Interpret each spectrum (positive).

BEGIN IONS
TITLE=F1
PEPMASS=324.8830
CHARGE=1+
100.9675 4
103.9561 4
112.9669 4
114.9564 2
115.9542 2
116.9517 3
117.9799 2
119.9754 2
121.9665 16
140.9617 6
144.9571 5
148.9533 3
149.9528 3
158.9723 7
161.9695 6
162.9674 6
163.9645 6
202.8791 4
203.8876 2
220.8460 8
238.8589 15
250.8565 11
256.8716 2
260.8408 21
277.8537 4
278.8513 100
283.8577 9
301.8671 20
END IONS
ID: Likely inorganic or metal-containing ion. Retention 0.3 min.

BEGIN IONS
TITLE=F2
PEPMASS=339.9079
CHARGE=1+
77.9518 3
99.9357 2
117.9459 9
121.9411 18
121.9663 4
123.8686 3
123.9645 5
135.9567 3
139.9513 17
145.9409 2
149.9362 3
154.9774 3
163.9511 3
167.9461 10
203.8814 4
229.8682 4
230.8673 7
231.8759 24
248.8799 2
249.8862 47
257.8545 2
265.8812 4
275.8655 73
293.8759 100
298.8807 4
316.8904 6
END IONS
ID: Likely inorganic or metal-containing ion. Retention 0.3 min.

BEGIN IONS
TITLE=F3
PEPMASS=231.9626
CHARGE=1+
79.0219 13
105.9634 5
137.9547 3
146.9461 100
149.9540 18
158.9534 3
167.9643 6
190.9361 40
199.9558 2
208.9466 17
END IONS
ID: Likely inorganic or metal-containing ion. Retention 1.6 min.

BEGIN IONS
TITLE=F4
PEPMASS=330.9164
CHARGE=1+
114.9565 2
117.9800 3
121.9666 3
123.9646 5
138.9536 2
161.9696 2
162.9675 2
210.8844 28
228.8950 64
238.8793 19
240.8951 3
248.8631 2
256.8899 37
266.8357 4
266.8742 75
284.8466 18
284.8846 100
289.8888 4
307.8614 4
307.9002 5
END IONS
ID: Likely inorganic or metal-containing ion. Retention 7.0 min.

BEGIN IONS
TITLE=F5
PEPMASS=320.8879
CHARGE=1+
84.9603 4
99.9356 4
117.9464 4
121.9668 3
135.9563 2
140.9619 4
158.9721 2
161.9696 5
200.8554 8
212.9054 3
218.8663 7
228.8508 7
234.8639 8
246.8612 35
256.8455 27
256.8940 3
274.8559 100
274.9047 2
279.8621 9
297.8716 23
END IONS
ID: Likely inorganic or metal-containing ion. Retention 7.2 min.

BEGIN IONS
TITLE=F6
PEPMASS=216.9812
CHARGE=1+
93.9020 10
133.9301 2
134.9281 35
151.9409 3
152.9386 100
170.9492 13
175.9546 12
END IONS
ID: Likely inorganic or metal-containing ion. Retention 7.5 min.

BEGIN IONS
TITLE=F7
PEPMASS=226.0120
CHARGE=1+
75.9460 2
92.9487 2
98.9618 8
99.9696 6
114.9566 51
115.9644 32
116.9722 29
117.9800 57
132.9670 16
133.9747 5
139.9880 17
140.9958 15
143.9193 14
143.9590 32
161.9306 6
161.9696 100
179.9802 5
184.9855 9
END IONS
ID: Likely inorganic or metal-containing ion. Retention 9.0 min.

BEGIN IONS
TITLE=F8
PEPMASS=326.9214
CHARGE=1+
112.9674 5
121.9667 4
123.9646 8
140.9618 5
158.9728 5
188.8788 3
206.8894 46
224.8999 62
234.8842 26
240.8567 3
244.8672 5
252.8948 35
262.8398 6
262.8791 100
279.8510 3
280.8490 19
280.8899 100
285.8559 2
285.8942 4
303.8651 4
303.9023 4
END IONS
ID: Likely inorganic or metal-containing ion. Retention 9.3 min.

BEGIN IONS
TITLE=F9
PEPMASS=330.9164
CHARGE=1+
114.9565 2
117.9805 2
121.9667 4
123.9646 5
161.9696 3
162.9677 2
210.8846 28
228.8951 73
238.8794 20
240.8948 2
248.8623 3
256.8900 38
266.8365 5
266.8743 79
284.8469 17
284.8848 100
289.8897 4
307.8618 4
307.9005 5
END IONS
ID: Likely inorganic or metal-containing ion. Retention 9.5 min.

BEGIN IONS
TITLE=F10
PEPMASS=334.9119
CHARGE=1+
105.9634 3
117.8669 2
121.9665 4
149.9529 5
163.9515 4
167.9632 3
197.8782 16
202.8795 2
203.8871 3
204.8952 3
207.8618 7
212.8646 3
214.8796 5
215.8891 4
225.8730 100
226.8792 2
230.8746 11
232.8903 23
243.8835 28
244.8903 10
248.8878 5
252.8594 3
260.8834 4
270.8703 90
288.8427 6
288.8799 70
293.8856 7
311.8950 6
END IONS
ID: Likely inorganic or metal-containing ion. Retention 10.5 min.

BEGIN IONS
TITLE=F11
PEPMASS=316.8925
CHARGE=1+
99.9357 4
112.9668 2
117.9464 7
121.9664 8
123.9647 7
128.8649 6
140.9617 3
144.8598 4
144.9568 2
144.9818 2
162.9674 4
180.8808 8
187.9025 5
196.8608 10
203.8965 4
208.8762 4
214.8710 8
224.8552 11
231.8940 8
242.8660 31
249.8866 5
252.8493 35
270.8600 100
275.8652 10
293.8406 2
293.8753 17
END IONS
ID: Likely inorganic or metal-containing ion. Retention 10.8 min.

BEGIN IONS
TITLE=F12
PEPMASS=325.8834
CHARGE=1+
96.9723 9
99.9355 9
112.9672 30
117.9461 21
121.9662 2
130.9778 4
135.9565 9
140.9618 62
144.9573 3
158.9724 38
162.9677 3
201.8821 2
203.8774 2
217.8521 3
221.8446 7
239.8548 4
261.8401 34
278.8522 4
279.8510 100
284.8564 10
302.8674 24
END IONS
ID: Likely inorganic or metal-containing ion. Retention 10.8 min.

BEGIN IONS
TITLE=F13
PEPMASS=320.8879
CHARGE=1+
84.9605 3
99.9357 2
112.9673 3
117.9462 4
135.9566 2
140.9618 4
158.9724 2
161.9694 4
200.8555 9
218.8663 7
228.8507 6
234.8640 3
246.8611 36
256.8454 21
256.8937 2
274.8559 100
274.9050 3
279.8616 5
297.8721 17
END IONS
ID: Likely inorganic or metal-containing ion. Retention 11.4 min.

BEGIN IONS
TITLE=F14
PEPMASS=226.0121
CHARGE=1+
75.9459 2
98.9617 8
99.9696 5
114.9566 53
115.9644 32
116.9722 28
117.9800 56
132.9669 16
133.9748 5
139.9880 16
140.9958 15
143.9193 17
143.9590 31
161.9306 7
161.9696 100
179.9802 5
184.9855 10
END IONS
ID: Likely inorganic or metal-containing ion. Retention 11.6 min.

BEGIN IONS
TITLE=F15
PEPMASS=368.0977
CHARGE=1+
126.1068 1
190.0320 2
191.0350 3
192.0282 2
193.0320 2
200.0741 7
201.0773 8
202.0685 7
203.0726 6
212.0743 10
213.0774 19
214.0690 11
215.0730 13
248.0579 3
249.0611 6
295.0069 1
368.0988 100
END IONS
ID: Formula candidates: C17H22NO4S2+ (85% of fragment height). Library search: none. Retention 12.0 min.

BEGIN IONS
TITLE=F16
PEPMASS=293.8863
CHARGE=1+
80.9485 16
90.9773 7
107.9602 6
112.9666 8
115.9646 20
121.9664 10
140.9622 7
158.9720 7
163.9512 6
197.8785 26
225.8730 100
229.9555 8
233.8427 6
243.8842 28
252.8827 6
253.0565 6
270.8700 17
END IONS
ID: Likely inorganic or metal-containing ion. Retention 12.6 min.

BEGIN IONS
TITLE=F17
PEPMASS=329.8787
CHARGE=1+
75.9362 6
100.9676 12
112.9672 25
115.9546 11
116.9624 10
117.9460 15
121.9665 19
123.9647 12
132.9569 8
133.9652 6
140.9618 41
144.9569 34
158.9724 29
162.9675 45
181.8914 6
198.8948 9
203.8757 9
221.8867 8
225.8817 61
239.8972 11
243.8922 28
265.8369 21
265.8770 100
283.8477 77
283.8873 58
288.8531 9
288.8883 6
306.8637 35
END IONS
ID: Likely inorganic or metal-containing ion. Retention 12.7 min.

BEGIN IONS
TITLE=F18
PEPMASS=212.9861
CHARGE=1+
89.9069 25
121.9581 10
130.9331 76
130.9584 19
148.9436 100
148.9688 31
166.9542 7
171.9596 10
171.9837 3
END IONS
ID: Likely inorganic or metal-containing ion. Retention 12.9 min.

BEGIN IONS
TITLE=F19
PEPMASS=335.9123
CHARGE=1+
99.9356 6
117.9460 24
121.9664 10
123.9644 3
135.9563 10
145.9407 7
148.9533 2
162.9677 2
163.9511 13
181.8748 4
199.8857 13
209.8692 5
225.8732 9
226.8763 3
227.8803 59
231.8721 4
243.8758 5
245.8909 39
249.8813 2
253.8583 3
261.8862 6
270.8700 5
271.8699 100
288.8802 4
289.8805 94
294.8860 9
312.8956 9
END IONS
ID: Likely inorganic or metal-containing ion. Retention 13.2 min.

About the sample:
MS platform: Q Exactive
Study design: A standard mixture of siderophores was infused with a mixture of metals (Zn, Fe, Cu, Co, Ni, Mn) to study metal binding. Runs compare metal addition at 50 and 100 concentration versus no added metal, at acidic and basic pH.
Treatment: mixed metals added (Zn, Fe, Cu, Co, Ni, Mn)
Setting: pH 2
Run type: standard
Dose: 100
Material: siderophore standard mixture
Study: Siderophore Standard Mixture with mixed metal additions (Cu,Zn,Fe,Ni,Co,Mn)
MassIVE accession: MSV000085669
